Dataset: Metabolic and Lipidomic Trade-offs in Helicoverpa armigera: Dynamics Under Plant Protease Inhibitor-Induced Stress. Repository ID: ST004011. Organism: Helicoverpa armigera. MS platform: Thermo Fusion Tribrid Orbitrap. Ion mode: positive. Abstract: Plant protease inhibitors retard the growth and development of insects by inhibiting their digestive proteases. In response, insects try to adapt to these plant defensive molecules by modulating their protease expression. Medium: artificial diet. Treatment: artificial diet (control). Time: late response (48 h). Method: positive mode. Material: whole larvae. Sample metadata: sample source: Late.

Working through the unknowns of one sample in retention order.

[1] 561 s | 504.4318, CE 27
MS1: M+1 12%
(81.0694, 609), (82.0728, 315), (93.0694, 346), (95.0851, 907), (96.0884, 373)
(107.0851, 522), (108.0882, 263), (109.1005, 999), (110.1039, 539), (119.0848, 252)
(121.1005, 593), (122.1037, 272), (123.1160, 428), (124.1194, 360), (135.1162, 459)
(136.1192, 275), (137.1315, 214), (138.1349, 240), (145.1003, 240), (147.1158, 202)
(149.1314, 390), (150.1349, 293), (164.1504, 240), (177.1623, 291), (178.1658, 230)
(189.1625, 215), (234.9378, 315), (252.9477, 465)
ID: Low-mass fragments fit 149.1314 C11H17+, 147.1158 C11H15+, 145.1003 C11H13+, 137.1315 C10H17+, 135.1162 C10H15+, 123.1160 C9H15+, 121.1005 C9H13+, 119.0848 C9H11+, 109.1005 C8H13+, 107.0851 C8H11+, 95.0851 C7H11+, 93.0694 C7H9+, 81.0694 C6H9+. Formula: undetermined. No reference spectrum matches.

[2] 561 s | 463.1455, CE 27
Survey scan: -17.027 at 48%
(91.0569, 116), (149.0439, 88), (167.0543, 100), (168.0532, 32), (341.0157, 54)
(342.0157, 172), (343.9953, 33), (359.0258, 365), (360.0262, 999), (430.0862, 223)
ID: Reads as siloxane background ion. A better scan would help confirm this. Estimated probability 0.93.

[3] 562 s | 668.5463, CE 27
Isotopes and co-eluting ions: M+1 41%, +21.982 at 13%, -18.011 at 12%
(81.0692, 43) (C6H9+), (83.0848, 46) (C6H11+), (95.0849, 71) (C7H11+), (99.0798, 44) (C6H11O+), (109.1004, 66) (C8H13+)
(123.1159, 46) (C9H15+), (135.1160, 59) (C10H15+), (148.8276, 49), (148.8387, 105), (148.8494, 60)
(148.8589, 54), (149.1314, 55) (C11H17+), (189.1111, 54) (C9H17O4+), (206.1888, 130) (C14H24N+), (259.2034, 48) (C18H27O+)
(277.2143, 352) (C18H29O2+), (295.2250, 160) (C18H31O3+), (337.2710, 190) (C21H37O3+), (339.2869, 999) (C21H39O3+), (351.2511, 155) (C21H35O4+)
(369.2607, 155) (C21H37O5+), (371.2778, 43) (C21H39O5+), (488.4446, 50) (C32H58NO2+ (C7H16O5 lost)), (493.3867, 120) (C30H53O5+ (C9H21NO2 lost)), (533.4165, 145)
(600.4265, 254), (615.4924, 97) (C39H67O5+ (2 H2O + NH3 lost)), (633.5040, 357) (C39H69O6+ (H2O + NH3 lost))
ID: Ion formula probably C39H74NO7+.

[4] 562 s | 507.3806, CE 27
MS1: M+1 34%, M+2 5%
(81.0695, 41) (C6H9+), (447.3565, 999) (C30H48NaO+ (C2H4O2 lost)), (507.3772, 512) (precursor)
ID: Ion C32H52NaO3+, likely [M+Na]+ of C32H52O3; structure open. Class: Prenol lipids. Estimated probability 0.82.

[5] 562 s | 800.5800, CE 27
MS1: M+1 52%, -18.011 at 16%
(86.0960, 30), (184.0720, 999) (C5H15NO4P+), (800.5748, 30) (precursor)
ID: A weak lead: PC 36:3;O, C44H82NO9P, [M+H]+. Estimated probability 0.64.

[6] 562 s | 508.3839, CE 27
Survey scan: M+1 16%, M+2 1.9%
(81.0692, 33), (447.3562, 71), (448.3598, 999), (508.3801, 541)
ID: Ion formula C32H52NaO3+; adduct and structure open. The selected precursor is its M+1 isotope peak.

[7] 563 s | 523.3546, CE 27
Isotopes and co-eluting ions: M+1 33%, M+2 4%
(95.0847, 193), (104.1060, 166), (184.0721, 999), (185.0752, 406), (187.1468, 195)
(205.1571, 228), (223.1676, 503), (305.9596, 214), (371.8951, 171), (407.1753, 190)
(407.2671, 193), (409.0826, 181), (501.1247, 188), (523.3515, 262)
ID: Low-mass fragments fit 104.1060 C5H14NO+, 95.0847 C7H11+. Formula: undetermined. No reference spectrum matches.

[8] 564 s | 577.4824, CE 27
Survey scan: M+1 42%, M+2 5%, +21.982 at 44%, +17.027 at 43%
(81.0695, 362) (C6H9+), (83.0851, 154) (C6H11+), (89.0592, 160), (95.0850, 329) (C7H11+), (97.1008, 142) (C7H13+)
(99.0799, 246) (C6H11O+), (109.1006, 290) (C8H13+), (121.1004, 194) (C9H13+), (123.1161, 180) (C9H15+), (125.0951, 169) (C8H13O+)
(133.0850, 118), (133.1004, 143) (C10H13+), (135.1161, 213) (C10H15+), (149.1315, 203) (C11H17+), (151.1108, 376) (C10H15O+)
(155.1051, 109) (C9H15O2+), (161.1313, 241) (C12H17+), (163.1105, 204) (C11H15O+), (173.1158, 143) (C9H17O3+), (177.1263, 152) (C12H17O+)
(179.1419, 150) (C12H19O+), (189.1110, 142) (C9H17O4+), (195.1369, 145) (C12H19O2+), (259.2037, 144) (C18H27O+), (265.2505, 266) (C18H33O+)
(277.2141, 999) (C18H29O2+), (279.2298, 341) (C18H31O2+), (295.2246, 575) (C18H31O3+)
ID: Ion formula probably C36H65O5+. Estimated probability 0.59.
